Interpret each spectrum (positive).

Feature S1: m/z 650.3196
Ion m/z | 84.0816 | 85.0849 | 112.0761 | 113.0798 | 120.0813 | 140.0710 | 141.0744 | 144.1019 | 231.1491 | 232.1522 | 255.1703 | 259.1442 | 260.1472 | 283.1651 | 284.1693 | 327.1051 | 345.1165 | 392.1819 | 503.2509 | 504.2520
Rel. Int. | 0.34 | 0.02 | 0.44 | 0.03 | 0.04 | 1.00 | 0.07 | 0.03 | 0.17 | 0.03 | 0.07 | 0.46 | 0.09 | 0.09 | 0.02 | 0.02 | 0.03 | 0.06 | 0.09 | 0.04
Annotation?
By mass alone: 140.0710 C7H10NO2+, 112.0761 C6H10NO+, 84.0816 C5H10N+. No formula scored well. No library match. Eluted at 4.7 min.

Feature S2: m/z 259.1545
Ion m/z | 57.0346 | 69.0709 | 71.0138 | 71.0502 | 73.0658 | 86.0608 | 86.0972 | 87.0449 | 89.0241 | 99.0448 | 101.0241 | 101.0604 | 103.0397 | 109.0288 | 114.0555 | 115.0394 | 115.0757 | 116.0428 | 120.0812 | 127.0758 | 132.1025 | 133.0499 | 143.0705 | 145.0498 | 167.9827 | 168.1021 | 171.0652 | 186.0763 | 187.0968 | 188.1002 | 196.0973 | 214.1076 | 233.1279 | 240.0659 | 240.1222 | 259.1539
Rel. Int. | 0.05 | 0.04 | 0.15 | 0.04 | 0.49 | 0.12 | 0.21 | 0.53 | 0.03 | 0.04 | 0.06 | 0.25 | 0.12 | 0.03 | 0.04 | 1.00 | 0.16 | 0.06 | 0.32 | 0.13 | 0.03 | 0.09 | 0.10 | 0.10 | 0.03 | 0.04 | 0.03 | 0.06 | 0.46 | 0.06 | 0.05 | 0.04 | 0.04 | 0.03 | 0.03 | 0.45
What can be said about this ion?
By mass alone: 127.0758 C7H11O2+, 120.0812 C8H10N+, 115.0757 C6H11O2+, 115.0394 C5H7O3+, 103.0397 C4H7O3+, 101.0604 C5H9O2+, 101.0241 C4H5O3+, 87.0449 C4H7O2+, 86.0972 C5H12N+, 86.0608 C4H8NO+. No formula scored well. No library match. Eluted at 4.7 min.

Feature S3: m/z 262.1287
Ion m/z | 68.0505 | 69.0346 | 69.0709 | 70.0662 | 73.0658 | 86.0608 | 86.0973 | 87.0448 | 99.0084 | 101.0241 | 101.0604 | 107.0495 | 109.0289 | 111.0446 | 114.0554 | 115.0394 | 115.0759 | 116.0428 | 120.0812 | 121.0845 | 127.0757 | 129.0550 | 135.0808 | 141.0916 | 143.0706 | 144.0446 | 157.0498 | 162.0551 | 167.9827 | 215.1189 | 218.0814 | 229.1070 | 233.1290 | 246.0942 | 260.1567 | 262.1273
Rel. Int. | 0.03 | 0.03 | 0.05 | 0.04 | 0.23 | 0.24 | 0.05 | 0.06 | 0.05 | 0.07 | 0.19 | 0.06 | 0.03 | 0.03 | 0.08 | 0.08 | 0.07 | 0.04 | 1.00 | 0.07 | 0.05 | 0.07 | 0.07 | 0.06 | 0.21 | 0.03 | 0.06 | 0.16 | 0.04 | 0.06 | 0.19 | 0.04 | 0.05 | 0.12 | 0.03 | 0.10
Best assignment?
Best ion formula, uncertain: C11H20NO6+. This scan alone may not settle the call. Eluted at 4.7 min.
Peaks:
- 262.1273 C11H20NO6+ precursor
- 162.0551 C9H8NO2+
- 157.0498 C7H9O4+
- 141.0916 C8H13O2+
- 135.0808 C9H11O+
- 129.0550 C6H9O3+
- 127.0757 C7H11O2+
- 115.0759 C6H11O2+
- 115.0394 C5H7O3+
- 107.0495 C7H7O+
- 101.0604 C5H9O2+
- 101.0241 C4H5O3+
- 99.0084 C4H3O3+
- 87.0448 C4H7O2+
- 73.0658 C4H9O+
- 69.0709 C5H9+

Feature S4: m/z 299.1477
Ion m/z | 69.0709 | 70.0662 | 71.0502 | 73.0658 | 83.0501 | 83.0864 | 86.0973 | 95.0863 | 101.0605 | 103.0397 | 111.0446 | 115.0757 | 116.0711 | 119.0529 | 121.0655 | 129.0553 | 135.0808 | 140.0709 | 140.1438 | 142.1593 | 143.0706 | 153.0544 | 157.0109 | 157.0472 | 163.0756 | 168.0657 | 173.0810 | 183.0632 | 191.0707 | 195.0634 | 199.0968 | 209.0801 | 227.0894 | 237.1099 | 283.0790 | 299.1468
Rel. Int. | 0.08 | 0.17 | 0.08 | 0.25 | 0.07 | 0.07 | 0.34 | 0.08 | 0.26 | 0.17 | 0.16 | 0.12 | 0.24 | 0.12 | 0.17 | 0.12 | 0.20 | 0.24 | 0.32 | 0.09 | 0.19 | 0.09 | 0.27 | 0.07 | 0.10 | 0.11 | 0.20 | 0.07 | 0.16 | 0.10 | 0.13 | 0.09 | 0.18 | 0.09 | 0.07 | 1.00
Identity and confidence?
By mass alone: 140.1438 C9H18N+, 140.0709 C7H10NO2+, 135.0808 C9H11O+, 129.0553 C6H9O3+, 121.0655 C8H9O+, 116.0711 C5H10NO2+, 115.0757 C6H11O2+, 111.0446 C6H7O2+, 103.0397 C4H7O3+, 101.0605 C5H9O2+, 95.0863 C7H11+, 86.0973 C5H12N+, 83.0864 C6H11+, 83.0501 C5H7O+. No formula scored well. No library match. Eluted at 4.7 min.

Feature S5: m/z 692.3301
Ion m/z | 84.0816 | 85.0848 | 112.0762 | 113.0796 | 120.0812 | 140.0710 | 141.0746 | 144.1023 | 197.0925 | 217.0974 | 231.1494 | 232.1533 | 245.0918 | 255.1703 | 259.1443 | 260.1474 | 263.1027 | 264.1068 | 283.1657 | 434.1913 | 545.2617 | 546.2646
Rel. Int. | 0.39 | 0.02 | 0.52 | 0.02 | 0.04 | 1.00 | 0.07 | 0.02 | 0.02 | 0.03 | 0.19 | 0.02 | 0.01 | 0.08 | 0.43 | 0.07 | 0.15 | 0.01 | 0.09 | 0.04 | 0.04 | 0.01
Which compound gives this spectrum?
By mass alone: 140.0710 C7H10NO2+, 112.0762 C6H10NO+, 84.0816 C5H10N+. No formula scored well. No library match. Eluted at 4.8 min.

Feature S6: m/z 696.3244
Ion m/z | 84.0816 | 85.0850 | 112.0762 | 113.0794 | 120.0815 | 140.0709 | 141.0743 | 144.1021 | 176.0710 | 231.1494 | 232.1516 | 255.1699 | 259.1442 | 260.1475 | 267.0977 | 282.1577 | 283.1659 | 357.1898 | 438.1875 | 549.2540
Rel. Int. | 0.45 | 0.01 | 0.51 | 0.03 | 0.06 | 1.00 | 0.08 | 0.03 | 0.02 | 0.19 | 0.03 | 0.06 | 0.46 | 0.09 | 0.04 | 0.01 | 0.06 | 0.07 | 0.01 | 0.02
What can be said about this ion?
By mass alone: 140.0709 C7H10NO2+, 120.0815 C8H10N+, 112.0762 C6H10NO+, 84.0816 C5H10N+. No formula scored well. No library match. Eluted at 4.8 min.

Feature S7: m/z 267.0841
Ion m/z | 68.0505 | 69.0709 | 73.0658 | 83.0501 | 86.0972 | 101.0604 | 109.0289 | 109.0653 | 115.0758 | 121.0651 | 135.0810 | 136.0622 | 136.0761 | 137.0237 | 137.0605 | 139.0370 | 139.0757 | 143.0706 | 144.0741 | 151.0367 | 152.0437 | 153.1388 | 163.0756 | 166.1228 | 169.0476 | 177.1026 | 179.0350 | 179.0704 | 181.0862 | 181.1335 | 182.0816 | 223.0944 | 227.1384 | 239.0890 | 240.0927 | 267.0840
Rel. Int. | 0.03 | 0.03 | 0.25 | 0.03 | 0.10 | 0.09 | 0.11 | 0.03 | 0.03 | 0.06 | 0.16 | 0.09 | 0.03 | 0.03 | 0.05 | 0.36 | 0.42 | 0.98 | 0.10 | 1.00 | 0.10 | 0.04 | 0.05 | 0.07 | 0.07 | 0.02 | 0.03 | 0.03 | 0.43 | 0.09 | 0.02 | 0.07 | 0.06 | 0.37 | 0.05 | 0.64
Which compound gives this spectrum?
Best ion formula, uncertain: C11H16NaO6+. This scan alone may not settle the call. Eluted at 4.8 min.
Peaks:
- 267.0840 C11H16NaO6+ precursor
- 239.0890 C10H16NaO5+
- 223.0944 C10H16NaO4+
- 181.0862 C10H13O3+
- 169.0476 C6H10NaO4+
- 163.0756 C10H11O2+
- 151.0367 C6H8NaO3+
- 139.0757 C8H11O2+
- 139.0370 C5H8NaO3+
- 137.0605 C8H9O2+
- 135.0810 C9H11O+
- 121.0651 C8H9O+
- 109.0289 C6H5O2+
- 101.0604 C5H9O2+
- 73.0658 C4H9O+

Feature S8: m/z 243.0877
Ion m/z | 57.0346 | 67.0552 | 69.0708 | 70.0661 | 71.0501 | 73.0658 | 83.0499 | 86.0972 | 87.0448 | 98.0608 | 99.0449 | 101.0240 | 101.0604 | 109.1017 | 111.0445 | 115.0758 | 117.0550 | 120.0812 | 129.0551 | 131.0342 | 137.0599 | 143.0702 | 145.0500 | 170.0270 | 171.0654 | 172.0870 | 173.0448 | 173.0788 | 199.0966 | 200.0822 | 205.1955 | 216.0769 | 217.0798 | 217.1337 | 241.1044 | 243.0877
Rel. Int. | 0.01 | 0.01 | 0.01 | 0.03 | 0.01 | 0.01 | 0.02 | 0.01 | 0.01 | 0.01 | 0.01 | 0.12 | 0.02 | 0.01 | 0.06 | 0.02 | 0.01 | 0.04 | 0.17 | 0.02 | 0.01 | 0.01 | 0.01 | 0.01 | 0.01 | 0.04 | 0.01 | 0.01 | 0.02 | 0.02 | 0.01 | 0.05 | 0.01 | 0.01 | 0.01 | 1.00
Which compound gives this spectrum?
Mass differences fit HCN to 216.0769, HNCO to 200.0822. By mass alone: 172.0870 C10H10N3+, 129.0551 C6H9O3+, 120.0812 C8H10N+, 115.0758 C6H11O2+, 111.0445 C6H7O2+, 101.0604 C5H9O2+, 101.0240 C4H5O3+, 87.0448 C4H7O2+, 83.0499 C5H7O+. No formula scored well. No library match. Eluted at 4.8 min.

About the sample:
Organism or sample type: Fusarium fujikuroi
Acquired on: Q Exactive
Medium: high-nitrogen ICI medium (60 mM NH4NO3)
Treatment: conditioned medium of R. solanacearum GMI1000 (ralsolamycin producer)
Material: culture extract
Study: Fusarium
